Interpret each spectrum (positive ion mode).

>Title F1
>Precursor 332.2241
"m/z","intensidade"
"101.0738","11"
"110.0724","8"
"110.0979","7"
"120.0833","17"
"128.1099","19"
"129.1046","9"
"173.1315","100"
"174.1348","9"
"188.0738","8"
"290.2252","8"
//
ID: Likely formula C15H29N3O5 ([M+H]+, ion C15H30N3O5+). Confidence 0.96. Observed at 2.8 min.
Candidates for C15H29N3O5 [M+H]+, with the chance of each: Thr-Val-Ile, CCC(C)C(NC(=O)C(NC(=O)C(N)C(C)O)C(C)C)C(=O)O (19%); Thr-Val-Leu, CC(C)CC(NC(=O)C(NC(=O)C(N)C(C)O)C(C)C)C(=O)O (17%); other (64%)
Peaks: 110.0724: C5H8N3+; 110.0979: C7H12N+; 120.0833: C8H10N+; 129.1046: C6H13N2O+

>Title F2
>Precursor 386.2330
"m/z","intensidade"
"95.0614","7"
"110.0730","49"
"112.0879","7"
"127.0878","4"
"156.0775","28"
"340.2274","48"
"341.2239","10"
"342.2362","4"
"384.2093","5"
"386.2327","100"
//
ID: Tentative composition C18H32N3O6+. This scan alone may not settle the call. Confidence 0.74. Observed at 2.6 min.
Peaks: 95.0614: C5H7N2+; 110.0730: C5H8N3+; 112.0879: C5H10N3+; 127.0878: C6H11N2O+; 156.0775: C6H10N3O2+; 340.2274: C17H30N3O4+ (CH2O2 lost); 386.2327: precursor

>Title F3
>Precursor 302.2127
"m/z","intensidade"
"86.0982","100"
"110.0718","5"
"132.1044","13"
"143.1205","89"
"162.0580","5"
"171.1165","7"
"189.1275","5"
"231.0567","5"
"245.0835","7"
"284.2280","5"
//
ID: Tentative composition C14H28N3O4+. Confidence 0.88. Observed at 3.2 min.
Peaks: 86.0982: C5H12N+; 110.0718: C5H8N3+; 132.1044: C6H14NO2+; 143.1205: C7H15N2O+; 171.1165: C13H15+; 189.1275: C13H17O+

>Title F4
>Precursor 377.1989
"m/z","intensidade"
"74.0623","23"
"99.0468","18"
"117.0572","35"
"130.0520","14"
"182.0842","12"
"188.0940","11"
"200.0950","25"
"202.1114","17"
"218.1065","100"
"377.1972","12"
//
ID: Likely formula C16H28N2O8 ([M+H]+, ion C16H29N2O8+). Confidence 0.93. Observed at 2.8 min.
Peaks: 74.0623: C3H8NO+; 130.0520: C5H8NO3+; 188.0940: C8H14NO4+; 377.1972: precursor

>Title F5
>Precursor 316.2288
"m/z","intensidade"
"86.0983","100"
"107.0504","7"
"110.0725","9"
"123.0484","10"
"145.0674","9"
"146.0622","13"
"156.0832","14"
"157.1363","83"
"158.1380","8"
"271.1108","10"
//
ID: Low-mass fragments fit 157.1363 C8H17N2O+, 86.0983 C5H12N+. Possible markers: 86.0983 (leucine or isoleucine immonium). Observed at 3.2 min.

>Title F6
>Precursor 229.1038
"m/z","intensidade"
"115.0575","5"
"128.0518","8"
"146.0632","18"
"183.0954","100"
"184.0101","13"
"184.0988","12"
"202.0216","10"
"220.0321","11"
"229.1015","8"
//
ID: Tentative formulas, best first: C10H17N2O2S+, score 0.19. Observed at 2.9 min.

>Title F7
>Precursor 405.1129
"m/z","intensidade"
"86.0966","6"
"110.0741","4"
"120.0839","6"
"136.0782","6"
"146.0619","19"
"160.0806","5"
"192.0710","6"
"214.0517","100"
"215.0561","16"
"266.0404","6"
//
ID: Likely formula C7H13NO3S ([2M+Na]+, ion C14H26N2NaO6S2+). Another ion of the same compound would help confirm this. Confidence 0.75. Observed at 2.9 min.
Peaks: 86.0966: C5H12N+; 120.0839: C5H14NS+; 146.0619: C9H8NO+; 160.0806: C7H14NOS+; 192.0710: C7H14NO3S+

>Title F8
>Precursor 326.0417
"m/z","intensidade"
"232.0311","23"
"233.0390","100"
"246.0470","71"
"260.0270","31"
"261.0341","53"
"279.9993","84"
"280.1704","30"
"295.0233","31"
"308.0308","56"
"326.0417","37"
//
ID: [M+H]+ of C11H11N5O3S2, probably Urothion, CSc1c(C(O)CO)sc2nc3nc(N)[nH]c(=O)c3nc12. Confidence 0.78. Observed at 2.5 min.
Candidates for C11H11N5O3S2 [M+H]+, with the chance of each: Urothion, CSc1c(C(O)CO)sc2nc3nc(N)[nH]c(=O)c3nc12 (78%); other (22%)
Peaks: 279.9993: C9H6N5O2S2+ (C2H6O lost); 308.0308: C11H10N5O2S2+ (H2O lost); 326.0417: precursor

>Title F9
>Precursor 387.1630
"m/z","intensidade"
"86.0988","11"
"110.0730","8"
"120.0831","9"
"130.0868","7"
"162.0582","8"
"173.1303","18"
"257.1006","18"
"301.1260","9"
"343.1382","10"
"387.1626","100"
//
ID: Low-mass fragments fit 86.0988 C5H12N+. Possible markers: 86.0988 (leucine or isoleucine immonium). Observed at 3.0 min.

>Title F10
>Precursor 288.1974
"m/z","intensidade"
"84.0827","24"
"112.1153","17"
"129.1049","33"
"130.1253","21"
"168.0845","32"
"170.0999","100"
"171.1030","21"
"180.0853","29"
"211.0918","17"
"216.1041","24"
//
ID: Low-mass fragments fit 130.1253 C7H16NO+, 129.1049 C6H13N2O+, 84.0827 C5H10N+. Possible markers: 84.0827 (lysine or pipecolate immonium). Observed at 2.8 min.

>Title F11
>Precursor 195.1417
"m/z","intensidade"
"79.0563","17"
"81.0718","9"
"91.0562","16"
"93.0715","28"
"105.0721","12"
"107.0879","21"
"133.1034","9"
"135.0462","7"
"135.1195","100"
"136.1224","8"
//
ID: Precursor loses C2H4O2 to 135.1195. Low-mass fragments fit 135.1195 C10H15+, 107.0879 C8H11+, 93.0715 C7H9+, 81.0718 C6H9+, 79.0563 C6H7+. Observed at 3.2 min.

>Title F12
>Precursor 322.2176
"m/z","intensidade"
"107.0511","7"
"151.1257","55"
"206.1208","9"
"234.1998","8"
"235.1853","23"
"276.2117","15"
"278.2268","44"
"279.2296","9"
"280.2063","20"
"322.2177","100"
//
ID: Tentative composition C17H28N3O3+. This scan alone may not settle the call. Confidence 0.75. Observed at 2.6 min.
Peaks: 107.0511: C7H7O+; 151.1257: C9H15N2+; 206.1208: C12H16NO2+; 234.1998: C14H24N3+ (C3H4O3 lost); 276.2117: C16H26N3O+ (CH2O2 lost); 278.2268: C16H28N3O+ (CO2 lost); 280.2063: C15H26N3O2+ (C2H2O lost); 322.2177: precursor

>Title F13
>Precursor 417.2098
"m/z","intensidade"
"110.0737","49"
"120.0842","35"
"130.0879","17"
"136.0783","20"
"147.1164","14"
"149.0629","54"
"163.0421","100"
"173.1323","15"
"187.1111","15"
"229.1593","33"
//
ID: No annotation. Observed at 3.1 min.

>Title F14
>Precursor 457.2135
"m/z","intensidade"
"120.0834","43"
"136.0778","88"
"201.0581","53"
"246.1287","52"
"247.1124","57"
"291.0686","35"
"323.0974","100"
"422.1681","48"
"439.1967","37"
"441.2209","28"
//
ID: [M+H]+ of C23H28N4O6; a weak lead is Gln-Tyr-Phe, NC(=O)CCC(N)C(=O)NC(Cc1ccc(O)cc1)C(=O)NC(Cc1ccccc1)C(=O)O or something close to it. Class: Polypeptides. This scan alone may not settle the call. Confidence 0.69. Observed at 3.2 min.
Candidates for C23H28N4O6 [M+H]+, with the chance of each: Gln-Tyr-Phe, NC(=O)CCC(N)C(=O)NC(Cc1ccc(O)cc1)C(=O)NC(Cc1ccccc1)C(=O)O (69%); other (31%)
Peaks: 120.0834: C8H10N+; 136.0778: C8H10NO+; 246.1287: C18H16N+; 247.1124: C18H15O+; 439.1967: C23H27N4O5+ (H2O lost)

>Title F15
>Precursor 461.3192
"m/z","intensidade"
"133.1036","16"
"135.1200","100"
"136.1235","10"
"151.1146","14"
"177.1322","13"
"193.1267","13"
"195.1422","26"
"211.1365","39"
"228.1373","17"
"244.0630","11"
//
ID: Low-mass fragments fit 151.1146 C10H15O+. Observed at 3.2 min.

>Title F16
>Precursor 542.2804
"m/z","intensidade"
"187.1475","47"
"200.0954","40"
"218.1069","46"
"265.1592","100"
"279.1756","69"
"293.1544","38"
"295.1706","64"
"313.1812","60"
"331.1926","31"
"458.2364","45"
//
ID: Not annotated. Observed at 3.3 min.

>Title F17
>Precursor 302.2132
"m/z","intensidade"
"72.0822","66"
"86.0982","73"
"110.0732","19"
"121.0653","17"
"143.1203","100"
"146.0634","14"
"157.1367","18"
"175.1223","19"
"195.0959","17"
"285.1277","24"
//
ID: Low-mass fragments fit 86.0982 C5H12N+, 72.0822 C4H10N+. Possible markers: 86.0982 (leucine or isoleucine immonium). Observed at 2.8 min.

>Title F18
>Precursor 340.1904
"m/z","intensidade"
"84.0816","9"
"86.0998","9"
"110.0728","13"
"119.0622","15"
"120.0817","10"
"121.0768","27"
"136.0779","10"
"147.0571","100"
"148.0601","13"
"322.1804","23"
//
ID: Tentative composition C16H26N3O5+. This scan alone may not settle the call. Confidence 0.74. Observed at 2.6 min.
Peaks: 84.0816: C5H10N+; 110.0728: C5H8N3+; 119.0622: C7H7N2+; 120.0817: C8H10N+; 121.0768: C7H9N2+; 136.0779: C8H10NO+; 147.0571: C8H7N2O+; 322.1804: C16H24N3O4+ (H2O lost)

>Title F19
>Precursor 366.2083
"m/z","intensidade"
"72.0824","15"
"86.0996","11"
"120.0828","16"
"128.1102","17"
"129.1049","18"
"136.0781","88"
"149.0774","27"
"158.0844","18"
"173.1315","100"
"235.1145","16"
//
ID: [M+H]+ of C18H27N3O5; a weak lead is Leu-Ser-Phe, CC(C)CC(N)C(=O)NC(CO)C(=O)NC(Cc1ccccc1)C(=O)O or something close to it. This scan alone may not settle the call. Confidence 0.50. Observed at 3.0 min.
Candidates for C18H27N3O5 [M+H]+, with the chance of each: Leu-Ser-Phe, CC(C)CC(N)C(=O)NC(CO)C(=O)NC(Cc1ccccc1)C(=O)O (8%); Ser-Leu-Phe, CC(C)CC(NC(=O)C(N)CO)C(=O)NC(Cc1ccccc1)C(=O)O (5%); other (87%)
Peaks: 72.0824: C4H10N+; 120.0828: C8H10N+; 129.1049: C6H13N2O+; 136.0781: C8H10NO+; 173.1315: C8H17N2O2+; 235.1145: C17H15O+

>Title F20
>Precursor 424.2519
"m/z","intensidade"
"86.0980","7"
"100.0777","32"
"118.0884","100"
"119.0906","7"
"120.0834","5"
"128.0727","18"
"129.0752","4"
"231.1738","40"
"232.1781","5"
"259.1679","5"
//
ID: Low-mass fragments fit 118.0884 C5H12NO2+, 86.0980 C5H12N+. Observed at 3.4 min.

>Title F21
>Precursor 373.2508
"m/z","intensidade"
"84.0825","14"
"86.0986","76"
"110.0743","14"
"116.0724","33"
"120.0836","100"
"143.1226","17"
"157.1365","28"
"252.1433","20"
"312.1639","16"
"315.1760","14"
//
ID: Likely formula C17H32N4O5 ([M+H]+, ion C17H33N4O5+). This scan alone may not settle the call. Confidence 0.72. Observed at 3.3 min.
Peaks: 84.0825: C5H10N+; 86.0986: C5H12N+; 116.0724: C5H10NO2+

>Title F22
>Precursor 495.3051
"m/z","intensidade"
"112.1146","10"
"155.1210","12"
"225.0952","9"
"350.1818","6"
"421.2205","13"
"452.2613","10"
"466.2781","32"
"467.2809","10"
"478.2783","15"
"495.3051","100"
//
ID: Precursor loses NH3 to 478.2783. Low-mass fragments fit 112.1146 C7H14N+. Tentative formulas, best first: C30H43N2O2S+, score 0.41; C25H43N4O4S+, score 0.16. Observed at 3.1 min.

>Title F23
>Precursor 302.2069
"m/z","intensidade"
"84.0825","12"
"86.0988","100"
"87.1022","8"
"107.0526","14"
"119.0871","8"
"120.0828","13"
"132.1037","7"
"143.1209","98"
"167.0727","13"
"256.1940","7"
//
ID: Likely formula C14H27N3O4 ([M+H]+, ion C14H28N3O4+). This scan alone may not settle the call. Confidence 0.75. Observed at 3.3 min.
Peaks: 84.0825: C5H10N+; 86.0988: C5H12N+; 119.0871: C9H11+; 120.0828: C8H10N+; 132.1037: C6H14NO2+

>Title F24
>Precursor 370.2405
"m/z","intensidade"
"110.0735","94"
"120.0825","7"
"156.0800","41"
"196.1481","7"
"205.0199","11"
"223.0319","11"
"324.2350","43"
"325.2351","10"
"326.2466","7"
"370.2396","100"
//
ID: Precursor loses CH2O2 to 324.2350. Observed at 3.1 min.

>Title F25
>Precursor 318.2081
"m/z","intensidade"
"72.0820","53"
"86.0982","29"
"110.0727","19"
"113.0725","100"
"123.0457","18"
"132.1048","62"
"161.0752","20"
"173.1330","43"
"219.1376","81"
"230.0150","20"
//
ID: Low-mass fragments fit 113.0725 C5H9N2O+, 86.0982 C5H12N+, 72.0820 C4H10N+. Possible markers: 86.0982 (leucine or isoleucine immonium). Observed at 2.9 min.

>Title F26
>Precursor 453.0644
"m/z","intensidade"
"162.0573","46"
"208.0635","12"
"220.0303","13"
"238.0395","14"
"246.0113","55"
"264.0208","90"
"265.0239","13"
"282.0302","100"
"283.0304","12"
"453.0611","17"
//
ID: Tentative formulas, best first: C18H17N2O10S+, score 0.10. Observed at 2.4 min.

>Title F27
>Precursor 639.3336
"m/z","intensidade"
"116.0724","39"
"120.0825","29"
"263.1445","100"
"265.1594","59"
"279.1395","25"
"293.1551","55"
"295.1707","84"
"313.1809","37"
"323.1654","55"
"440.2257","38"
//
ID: Tentative composition C30H47N4O11+. This scan alone may not settle the call. Confidence 0.62. Observed at 3.4 min.
Peaks: 116.0724: C5H10NO2+; 120.0825: C8H10N+; 263.1445: C19H19O+; 279.1395: C19H19O2+; 293.1551: C20H21O2+; 295.1707: C20H23O2+

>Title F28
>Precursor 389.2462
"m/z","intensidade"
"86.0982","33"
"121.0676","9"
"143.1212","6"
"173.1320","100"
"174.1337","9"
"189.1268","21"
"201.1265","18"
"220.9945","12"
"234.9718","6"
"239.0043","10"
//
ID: Tentative composition C17H33N4O6+. Confidence 0.69. Observed at 3.1 min.
Peaks: 86.0982: C5H12N+; 173.1320: C13H17+

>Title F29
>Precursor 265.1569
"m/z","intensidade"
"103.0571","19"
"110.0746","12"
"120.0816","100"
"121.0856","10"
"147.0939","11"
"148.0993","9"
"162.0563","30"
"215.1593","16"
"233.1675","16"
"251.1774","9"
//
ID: Likely formula C14H20N2O3 ([M+H]+, ion C14H21N2O3+). Class: Carboxylic acids and derivatives. This scan alone may not settle the call. Confidence 0.89. Observed at 2.5 min.
Candidates for C14H20N2O3 [M+H]+, with the chance of each: Phenylalanylvaline, CC(C)C(NC(=O)C(N)Cc1ccccc1)C(=O)O (28%); Valylphenylalanine, CC(C)C(N)C(=O)NC(Cc1ccccc1)C(=O)O (3%); other (69%)
Peaks: 120.0816: C8H10N+; 147.0939: C9H11N2+; 148.0993: C6H14NO3+; 162.0563: C9H8NO2+

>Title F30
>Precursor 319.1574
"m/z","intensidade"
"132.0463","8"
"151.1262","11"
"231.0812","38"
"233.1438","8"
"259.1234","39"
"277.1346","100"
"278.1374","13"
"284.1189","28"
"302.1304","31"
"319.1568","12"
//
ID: Precursor loses NH3 to 302.1304, H2O + NH3 to 284.1189. Tentative formulas, best first: C14H24N4NaOS+, score 0.14. Observed at 2.7 min.

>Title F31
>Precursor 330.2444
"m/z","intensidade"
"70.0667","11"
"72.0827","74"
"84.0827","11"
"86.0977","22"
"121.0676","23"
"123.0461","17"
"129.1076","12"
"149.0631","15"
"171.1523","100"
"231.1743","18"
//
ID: Low-mass fragments fit 171.1523 C9H19N2O+, 86.0977 C5H12N+, 84.0827 C5H10N+, 72.0827 C4H10N+, 70.0667 C4H8N+. Possible markers: 86.0977 (leucine or isoleucine immonium). Observed at 3.1 min.

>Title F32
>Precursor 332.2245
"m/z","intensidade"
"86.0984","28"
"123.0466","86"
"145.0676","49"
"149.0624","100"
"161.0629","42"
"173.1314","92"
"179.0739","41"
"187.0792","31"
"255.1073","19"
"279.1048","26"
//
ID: Low-mass fragments fit 86.0984 C5H12N+. Possible markers: 86.0984 (leucine or isoleucine immonium). Observed at 3.2 min.

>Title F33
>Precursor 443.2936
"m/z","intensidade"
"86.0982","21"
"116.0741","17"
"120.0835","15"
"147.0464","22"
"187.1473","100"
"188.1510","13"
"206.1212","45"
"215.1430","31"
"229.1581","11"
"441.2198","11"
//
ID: Likely formula C21H38N4O6 ([M+H]+, ion C21H39N4O6+). Confidence 0.77. Observed at 3.4 min.
Peaks: 86.0982: C5H12N+; 147.0464: C9H7O2+; 206.1212: C12H16NO2+

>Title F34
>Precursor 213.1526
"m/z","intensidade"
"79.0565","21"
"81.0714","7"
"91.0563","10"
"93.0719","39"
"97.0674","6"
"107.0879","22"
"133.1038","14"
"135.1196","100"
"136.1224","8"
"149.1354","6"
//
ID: Low-mass fragments fit 135.1196 C10H15+, 107.0879 C8H11+, 93.0719 C7H9+, 81.0714 C6H9+, 79.0565 C6H7+. Observed at 3.2 min.

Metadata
Species: Mus musculus
Mass spectrometer: maXis
Preparation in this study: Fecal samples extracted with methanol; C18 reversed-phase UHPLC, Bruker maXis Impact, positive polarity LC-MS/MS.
Sample metadata: extract: methanol; method: C18 RP-UHPLC, positive mode, maXis Impact; material: feces
Title: SEED Mouse Fecal
